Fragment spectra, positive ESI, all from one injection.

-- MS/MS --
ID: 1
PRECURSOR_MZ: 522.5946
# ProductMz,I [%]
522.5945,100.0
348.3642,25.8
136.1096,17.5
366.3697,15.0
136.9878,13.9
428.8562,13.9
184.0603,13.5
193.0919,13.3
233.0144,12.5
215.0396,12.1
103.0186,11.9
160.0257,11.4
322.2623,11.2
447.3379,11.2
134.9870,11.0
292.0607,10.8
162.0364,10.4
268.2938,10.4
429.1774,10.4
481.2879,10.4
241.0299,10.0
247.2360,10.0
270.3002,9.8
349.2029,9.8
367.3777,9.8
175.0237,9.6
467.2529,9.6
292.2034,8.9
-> Tentative composition C36H76N+. A better scan would help confirm this. Some main peaks are unassigned, so the spectrum may be mixed. tR 8.5 min.

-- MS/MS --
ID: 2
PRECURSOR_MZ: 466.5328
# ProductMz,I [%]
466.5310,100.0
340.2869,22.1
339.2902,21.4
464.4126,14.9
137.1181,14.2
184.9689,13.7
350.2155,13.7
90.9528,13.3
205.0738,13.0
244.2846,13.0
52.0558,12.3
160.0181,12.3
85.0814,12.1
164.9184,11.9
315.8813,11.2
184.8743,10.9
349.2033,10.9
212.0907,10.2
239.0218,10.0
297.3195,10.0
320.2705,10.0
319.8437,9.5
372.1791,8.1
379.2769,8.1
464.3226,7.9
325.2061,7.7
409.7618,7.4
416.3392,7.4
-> Tentative composition C32H68N+. A better scan would help confirm this. Some main peaks are unassigned, so the spectrum may be mixed. tR 8.5 min.

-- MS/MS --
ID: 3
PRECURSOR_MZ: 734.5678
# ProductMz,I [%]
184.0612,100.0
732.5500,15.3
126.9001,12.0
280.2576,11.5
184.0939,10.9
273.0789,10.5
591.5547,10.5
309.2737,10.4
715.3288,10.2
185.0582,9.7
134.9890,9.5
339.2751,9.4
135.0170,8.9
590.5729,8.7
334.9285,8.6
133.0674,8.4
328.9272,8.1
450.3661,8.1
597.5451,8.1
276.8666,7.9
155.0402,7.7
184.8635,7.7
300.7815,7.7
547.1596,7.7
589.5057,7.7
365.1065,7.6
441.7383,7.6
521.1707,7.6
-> Tentative composition C40H81NO8P+. A better scan would help confirm this. tR 8.8 min.
Annotated peaks: 185.0582: C5H14O5P+; 597.5451: C37H73O5+

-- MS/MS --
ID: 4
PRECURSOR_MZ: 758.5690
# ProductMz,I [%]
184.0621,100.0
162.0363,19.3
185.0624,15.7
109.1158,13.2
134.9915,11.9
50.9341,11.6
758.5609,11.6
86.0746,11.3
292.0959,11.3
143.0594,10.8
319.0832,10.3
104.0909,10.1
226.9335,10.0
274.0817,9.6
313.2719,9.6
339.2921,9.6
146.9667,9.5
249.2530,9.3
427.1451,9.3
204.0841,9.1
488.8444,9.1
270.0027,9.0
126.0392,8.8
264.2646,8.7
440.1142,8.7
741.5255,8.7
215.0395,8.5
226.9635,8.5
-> Tentative composition C42H81NO8P+. The call may need more than this one scan. tR 8.9 min.

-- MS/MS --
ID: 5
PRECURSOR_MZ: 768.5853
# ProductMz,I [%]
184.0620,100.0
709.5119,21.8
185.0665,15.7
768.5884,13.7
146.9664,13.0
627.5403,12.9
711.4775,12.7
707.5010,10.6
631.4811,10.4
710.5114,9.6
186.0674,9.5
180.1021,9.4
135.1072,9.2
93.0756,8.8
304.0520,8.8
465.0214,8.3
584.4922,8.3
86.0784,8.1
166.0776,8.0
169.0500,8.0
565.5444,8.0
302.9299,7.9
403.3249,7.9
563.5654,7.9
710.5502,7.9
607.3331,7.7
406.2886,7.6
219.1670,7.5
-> Tentative composition C44H83NO7P+. A better scan would help confirm this. tR 9.1 min.

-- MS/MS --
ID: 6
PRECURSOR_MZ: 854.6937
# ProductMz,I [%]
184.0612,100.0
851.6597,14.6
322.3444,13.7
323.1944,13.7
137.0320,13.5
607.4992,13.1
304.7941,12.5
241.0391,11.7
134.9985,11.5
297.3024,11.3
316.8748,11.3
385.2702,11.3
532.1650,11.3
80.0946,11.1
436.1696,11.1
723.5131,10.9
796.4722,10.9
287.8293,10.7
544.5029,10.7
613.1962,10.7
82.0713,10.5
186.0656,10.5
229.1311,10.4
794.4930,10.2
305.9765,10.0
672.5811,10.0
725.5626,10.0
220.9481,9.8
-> Tentative composition C50H97NO7P+. A better scan would help confirm this. tR 9.2 min.

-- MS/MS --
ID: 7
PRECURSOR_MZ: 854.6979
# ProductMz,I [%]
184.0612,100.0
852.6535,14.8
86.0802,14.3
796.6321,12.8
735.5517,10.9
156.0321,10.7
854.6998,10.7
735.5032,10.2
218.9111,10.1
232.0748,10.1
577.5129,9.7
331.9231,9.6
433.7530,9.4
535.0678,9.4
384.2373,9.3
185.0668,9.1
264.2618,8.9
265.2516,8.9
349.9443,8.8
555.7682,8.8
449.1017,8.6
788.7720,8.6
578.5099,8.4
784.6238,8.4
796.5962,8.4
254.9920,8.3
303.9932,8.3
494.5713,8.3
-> Ion C50H97NO7P+, likely [M+H]+ of C50H96NO7P; structure open. A better scan would help confirm this. tR 9.3 min.
Annotated peaks: 265.2516: C18H33O+; 784.6238: C45H87NO7P+ (loss of C5H10); 796.6321: C47H89O7P+•; 854.6998: precursor

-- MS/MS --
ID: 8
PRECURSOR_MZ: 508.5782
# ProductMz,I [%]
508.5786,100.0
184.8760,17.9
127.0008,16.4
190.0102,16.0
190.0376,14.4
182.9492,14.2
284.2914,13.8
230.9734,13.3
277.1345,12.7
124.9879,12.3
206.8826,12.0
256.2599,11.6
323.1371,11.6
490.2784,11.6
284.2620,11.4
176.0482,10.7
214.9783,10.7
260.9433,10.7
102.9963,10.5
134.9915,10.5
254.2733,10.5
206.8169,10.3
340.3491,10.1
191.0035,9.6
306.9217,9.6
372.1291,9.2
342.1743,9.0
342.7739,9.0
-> Tentative composition C35H74N+. A better scan would help confirm this. Some main peaks are unassigned, so the spectrum may be mixed. tR 9.5 min.

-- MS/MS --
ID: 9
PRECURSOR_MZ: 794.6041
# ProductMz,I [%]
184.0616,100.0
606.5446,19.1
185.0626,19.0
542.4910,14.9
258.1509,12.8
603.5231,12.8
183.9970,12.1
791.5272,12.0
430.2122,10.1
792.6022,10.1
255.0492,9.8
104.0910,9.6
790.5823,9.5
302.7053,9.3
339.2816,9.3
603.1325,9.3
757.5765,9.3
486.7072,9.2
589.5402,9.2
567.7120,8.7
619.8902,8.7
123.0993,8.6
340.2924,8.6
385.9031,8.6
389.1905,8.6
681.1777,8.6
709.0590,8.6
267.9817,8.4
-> A weak lead: PC O-38:5, C46H84NO7P, [M+H]+. A better scan would help confirm this. tR 9.5 min.
Annotated peaks: 430.2122: C24H33NO4P+; 542.4910: C36H64NO2+; 606.5446: C38H72NO4+

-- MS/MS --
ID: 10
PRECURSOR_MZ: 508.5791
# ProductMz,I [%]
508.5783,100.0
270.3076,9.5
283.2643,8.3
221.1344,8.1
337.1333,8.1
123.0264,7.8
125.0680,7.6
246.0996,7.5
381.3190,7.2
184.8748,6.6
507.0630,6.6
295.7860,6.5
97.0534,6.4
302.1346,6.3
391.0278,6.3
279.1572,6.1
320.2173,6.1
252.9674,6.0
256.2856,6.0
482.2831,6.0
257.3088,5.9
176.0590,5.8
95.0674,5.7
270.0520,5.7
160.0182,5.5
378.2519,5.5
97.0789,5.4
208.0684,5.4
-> Tentative composition C35H74N+. A better scan would help confirm this. tR 9.7 min.

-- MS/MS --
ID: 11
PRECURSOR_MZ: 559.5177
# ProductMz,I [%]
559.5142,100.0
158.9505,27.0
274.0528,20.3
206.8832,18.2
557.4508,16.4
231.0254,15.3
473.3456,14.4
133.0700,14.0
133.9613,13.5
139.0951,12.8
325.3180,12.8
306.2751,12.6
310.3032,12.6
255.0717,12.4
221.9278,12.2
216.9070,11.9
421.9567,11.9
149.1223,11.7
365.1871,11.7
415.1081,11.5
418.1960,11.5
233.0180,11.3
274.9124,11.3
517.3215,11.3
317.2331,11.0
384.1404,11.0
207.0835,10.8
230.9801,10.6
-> Tentative composition C34H68N2NaO2+. This ion alone may not settle the call. Some main peaks are unassigned, so the spectrum may be mixed. tR 10.4 min.

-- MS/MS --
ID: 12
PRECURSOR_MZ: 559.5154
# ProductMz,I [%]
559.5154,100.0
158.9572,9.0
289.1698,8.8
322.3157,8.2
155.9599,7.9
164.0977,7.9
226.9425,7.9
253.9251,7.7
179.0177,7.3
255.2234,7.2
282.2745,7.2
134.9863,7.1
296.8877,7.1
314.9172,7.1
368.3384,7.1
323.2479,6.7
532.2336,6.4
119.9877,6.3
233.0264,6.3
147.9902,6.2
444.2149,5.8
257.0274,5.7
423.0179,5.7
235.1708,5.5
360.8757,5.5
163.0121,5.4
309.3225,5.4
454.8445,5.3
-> Tentative composition C34H68N2NaO2+. This ion alone may not settle the call. tR 10.5 min.

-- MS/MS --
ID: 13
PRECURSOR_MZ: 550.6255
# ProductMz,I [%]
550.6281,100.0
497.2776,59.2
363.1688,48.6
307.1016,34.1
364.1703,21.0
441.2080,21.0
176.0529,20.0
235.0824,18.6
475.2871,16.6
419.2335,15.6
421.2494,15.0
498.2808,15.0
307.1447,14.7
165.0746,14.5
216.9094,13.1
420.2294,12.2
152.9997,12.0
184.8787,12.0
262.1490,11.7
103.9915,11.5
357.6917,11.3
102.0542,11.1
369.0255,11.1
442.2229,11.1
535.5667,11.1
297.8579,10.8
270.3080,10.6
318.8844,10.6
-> Tentative composition C38H80N+. A better scan would help confirm this. Some main peaks are unassigned, so the spectrum may be mixed. tR 10.5 min.

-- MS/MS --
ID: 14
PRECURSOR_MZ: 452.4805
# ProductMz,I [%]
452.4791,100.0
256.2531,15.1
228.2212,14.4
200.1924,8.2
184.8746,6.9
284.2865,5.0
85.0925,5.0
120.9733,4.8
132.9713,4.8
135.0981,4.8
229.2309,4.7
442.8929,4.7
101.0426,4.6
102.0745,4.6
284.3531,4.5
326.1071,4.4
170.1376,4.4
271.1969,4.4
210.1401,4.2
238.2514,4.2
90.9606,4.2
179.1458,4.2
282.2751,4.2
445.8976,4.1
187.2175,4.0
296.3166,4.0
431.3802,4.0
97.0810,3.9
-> Tentative composition C30H62NO+. A better scan would help confirm this. tR 10.7 min.

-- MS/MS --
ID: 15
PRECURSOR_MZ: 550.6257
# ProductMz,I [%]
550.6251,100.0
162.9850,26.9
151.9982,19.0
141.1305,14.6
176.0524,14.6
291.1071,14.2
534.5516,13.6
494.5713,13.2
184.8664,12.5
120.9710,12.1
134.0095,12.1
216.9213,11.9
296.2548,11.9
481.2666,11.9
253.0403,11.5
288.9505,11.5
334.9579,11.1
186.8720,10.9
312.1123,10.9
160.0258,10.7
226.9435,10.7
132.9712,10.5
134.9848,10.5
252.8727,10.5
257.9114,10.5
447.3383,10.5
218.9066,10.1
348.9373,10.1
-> Tentative composition C38H80N+. A better scan would help confirm this. Some main peaks are unassigned, so the spectrum may be mixed. tR 10.7 min.

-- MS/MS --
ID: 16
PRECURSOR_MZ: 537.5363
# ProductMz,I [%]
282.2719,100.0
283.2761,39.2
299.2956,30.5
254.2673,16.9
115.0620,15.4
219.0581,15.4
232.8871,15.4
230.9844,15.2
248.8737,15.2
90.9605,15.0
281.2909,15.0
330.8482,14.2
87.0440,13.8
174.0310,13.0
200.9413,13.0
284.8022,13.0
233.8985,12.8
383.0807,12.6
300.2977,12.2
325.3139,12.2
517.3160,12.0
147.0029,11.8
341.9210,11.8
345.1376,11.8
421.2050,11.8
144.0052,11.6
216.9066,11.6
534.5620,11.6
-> Tentative composition C34H69N2O2+. A better scan would help confirm this. Some main peaks are unassigned, so the spectrum may be mixed. tR 11.1 min.

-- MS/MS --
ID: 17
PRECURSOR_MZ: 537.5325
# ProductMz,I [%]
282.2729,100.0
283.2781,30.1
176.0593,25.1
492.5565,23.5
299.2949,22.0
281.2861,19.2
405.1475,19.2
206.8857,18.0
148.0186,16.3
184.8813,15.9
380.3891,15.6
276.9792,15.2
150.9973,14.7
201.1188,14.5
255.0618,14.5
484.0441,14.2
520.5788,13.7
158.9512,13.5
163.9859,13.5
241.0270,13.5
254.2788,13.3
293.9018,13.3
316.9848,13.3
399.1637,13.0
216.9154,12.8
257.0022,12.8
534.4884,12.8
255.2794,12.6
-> Tentative composition C34H69N2O2+. A better scan would help confirm this. Some main peaks are unassigned, so the spectrum may be mixed. tR 11.3 min.

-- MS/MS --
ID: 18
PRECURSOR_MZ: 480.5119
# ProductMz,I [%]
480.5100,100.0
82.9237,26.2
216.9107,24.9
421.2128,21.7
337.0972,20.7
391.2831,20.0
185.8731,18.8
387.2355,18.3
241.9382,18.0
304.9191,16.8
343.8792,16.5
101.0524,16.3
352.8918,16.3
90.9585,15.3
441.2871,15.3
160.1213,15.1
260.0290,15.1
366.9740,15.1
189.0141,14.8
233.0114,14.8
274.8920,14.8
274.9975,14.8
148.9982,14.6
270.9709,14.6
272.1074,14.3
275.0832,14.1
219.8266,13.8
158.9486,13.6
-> Tentative composition C32H66NO+. A better scan would help confirm this. Some main peaks are unassigned, so the spectrum may be mixed. tR 11.5 min.

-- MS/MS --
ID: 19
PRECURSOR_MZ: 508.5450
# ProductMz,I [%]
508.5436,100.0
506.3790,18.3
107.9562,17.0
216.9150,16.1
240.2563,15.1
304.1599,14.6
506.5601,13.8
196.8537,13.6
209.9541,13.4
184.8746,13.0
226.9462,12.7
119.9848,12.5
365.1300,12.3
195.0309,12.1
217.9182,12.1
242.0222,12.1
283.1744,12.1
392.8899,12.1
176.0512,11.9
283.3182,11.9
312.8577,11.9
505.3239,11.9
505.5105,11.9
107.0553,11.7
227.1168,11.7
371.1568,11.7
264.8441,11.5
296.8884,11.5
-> Tentative composition C34H70NO+. A better scan would help confirm this. Some main peaks are unassigned, so the spectrum may be mixed. tR 11.9 min.

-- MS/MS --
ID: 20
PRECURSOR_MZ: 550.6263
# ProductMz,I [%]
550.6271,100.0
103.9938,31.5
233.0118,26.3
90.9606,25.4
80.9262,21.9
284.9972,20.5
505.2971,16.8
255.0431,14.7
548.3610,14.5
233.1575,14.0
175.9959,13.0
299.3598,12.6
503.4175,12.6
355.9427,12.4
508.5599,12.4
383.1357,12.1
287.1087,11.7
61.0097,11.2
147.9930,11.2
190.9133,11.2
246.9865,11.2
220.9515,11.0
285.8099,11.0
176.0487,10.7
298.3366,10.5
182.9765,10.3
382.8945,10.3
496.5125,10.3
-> Tentative composition C38H80N+. A better scan would help confirm this. Some main peaks are unassigned, so the spectrum may be mixed. tR 13.1 min.

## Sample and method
Species: Homo sapiens
Acquired on: maXis
Study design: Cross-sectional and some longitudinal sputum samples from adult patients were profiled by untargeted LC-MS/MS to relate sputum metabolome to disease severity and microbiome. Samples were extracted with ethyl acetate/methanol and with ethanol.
This injection: material: sputum; method: C18 reversed-phase, positive ESI, maXis qTOF
Title: Cross Sectional CF Sputum Samples
Tags: cystic fibrosis, sputum
